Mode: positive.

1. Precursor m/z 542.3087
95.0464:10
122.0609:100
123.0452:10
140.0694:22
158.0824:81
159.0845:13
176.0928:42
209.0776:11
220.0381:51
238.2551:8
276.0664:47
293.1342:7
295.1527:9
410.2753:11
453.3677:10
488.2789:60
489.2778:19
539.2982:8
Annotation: Tentative composition C24H49NO10P+. Confidence 0.70. Eluted at 6.0 min.
Fragment ions: 488.2789 = C24H43NO7P+ (loss of 3 H2O); 238.2551 = C16H32N+; 220.0381 = C7H11NO5P+; 176.0928 = C7H14NO4+; 158.0824 = C7H12NO3+; 122.0609 = C7H8NO+

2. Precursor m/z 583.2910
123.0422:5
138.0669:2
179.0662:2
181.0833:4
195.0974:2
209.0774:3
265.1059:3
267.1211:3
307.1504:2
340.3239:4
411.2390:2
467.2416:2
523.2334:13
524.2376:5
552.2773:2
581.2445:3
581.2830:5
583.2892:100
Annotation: No annotation. Eluted at 7.4 min.

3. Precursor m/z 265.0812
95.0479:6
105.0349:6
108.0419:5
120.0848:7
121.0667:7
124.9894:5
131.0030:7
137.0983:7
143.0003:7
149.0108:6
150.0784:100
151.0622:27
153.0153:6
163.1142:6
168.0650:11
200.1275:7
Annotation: Tentative composition C10H14N2NaO5+. This ion alone may not settle the call. Confidence 0.77. Eluted at 0.6 min.
Fragment ions: 168.0650 = C6H11NNaO3+ (loss of C4H3NO2); 151.0622 = C5H11O5+ (loss of C5H3N2Na); 137.0983 = C9H13O+ (loss of CHN2NaO4); 121.0667 = C8H9O+ (loss of C2H5N2NaO4); 108.0419 = C4H7NNaO+ (loss of C6H7NO4); 105.0349 = C7H5O+ (loss of C3H9N2NaO4); 95.0479 = C4H8NaO+ (loss of C6H6N2O4)

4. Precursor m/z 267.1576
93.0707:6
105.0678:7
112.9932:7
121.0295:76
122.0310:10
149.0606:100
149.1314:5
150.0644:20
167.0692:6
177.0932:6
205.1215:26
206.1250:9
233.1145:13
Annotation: Fragments with one fitting formula: 93.0707 C7H9+. Ranked ion formulas (unconfirmed): C15H23O4+, score 0.11. Eluted at 5.7 min.

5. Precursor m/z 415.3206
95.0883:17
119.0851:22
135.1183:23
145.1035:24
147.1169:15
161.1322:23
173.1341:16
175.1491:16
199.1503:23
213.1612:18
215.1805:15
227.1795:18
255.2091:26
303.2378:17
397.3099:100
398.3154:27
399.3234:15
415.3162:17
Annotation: Likely trihydroxycholestanoic acid, CC(CCCC(C)C1CCC2C3C(O)CC4CC(O)CCC4(C)C3CC(O)C12C)C(=O)O or a close isomer (C27H46O5, [M+H-2H2O]+). Confidence 0.81. Eluted at 6.6 min.
Fragment ions: 397.3099 = C27H41O2+ (loss of H2O); 227.1795 = C17H23+ (loss of C10H20O3); 215.1805 = C16H23+; 199.1503 = C15H19+; 175.1491 = C13H19+; 173.1341 = C13H17+; 161.1322 = C12H17+; 147.1169 = C11H15+; 135.1183 = C10H15+; 119.0851 = C9H11+
Ranked candidates for C27H46O5 [M+H-2H2O]+: trihydroxycholestanoic acid, CC(CCCC(C)C1CCC2C3C(O)CC4CC(O)CCC4(C)C3CC(O)C12C)C(=O)O (0.20); CC(CCCC(C)C1CC(O)C2C3C(O)CC4CC(O)CCC4(C)C3CCC12C)C(=O)O (0.06); CCC1C(O)C2C(CC(O)C3(C)C(C(C)CC(C)C(=O)O)CCC23)C2(C)CCC(O)CC12 (0.04); something else (0.70)

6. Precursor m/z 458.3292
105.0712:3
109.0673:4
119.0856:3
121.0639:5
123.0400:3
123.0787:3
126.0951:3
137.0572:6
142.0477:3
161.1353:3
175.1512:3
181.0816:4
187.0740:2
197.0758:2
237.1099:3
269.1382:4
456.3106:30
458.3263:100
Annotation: Fragments with one fitting formula: 105.0712 C8H9+. Eluted at 5.1 min.

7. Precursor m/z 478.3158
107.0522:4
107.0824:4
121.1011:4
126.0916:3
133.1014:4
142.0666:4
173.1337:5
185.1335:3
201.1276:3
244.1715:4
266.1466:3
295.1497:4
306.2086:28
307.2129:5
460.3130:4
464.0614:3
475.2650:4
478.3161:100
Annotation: Fragments with one fitting formula: 173.1337 C13H17+, 142.0666 C10H8N+. Eluted at 4.4 min.

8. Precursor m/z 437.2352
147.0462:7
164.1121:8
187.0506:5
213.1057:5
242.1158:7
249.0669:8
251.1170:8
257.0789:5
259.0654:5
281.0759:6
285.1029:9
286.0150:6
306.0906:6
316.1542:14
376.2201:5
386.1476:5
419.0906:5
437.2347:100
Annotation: Tentative composition C18H38NaO10+. This ion alone may not settle the call. Eluted at 3.1 min.

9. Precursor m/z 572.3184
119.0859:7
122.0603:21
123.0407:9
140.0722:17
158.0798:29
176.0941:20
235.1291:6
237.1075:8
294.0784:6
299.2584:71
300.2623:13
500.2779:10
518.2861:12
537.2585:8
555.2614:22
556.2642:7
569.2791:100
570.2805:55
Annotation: Mass differences fit 3 H2O to 518.2861. Fragments with one fitting formula: 140.0722 C7H10NO2+. Eluted at 6.0 min.

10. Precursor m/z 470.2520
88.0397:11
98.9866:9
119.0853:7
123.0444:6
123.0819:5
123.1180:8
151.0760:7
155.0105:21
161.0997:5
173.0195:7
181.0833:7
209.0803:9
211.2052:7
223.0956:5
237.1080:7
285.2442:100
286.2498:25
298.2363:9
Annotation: Tentatively the lipid LPS 14:0 (C20H40NO9P, [M+H]+). Confidence 0.68. Eluted at 5.8 min.
Fragment ions: 285.2442 = C17H33O3+ (loss of C3H8NO6P); 211.2052 = C14H27O+; 209.0803 = C11H13O4+; 155.0105 = C3H8O5P+; 151.0760 = C9H11O2+; 123.1180 = C9H15+; 123.0819 = C8H11O+; 119.0853 = C9H11+; 88.0397 = C3H6NO2+

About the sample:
Species: Ceratotherium simum simum
Mass spectrometer: maXis
Study design: Untargeted metabolomics of fecal extracts from southern white rhinoceros sampled as numbered animals and wells.
Material: feces
Extract: methanol
Method: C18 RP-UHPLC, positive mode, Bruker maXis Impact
Study: SD Zoo - TheWilds - Maxis
Keywords: Rhino, fecal
